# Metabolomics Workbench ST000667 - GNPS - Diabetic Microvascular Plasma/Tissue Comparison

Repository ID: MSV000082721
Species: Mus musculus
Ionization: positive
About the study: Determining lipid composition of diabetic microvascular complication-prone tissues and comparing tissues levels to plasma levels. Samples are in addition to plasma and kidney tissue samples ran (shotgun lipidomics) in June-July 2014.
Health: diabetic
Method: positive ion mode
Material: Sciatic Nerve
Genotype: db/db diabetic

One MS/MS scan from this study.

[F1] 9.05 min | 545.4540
big peaks (above 25% of base peak)	545.456 [precursor]
mid-size peaks (5-25%)	219.103 [C13H15O3+]; 275.161
small peaks (below 5%)	123.119; 237.110; 233.168; 205.154
Result: Tentative composition C35H61O4+. A better scan would help confirm this. (p = 0.84)
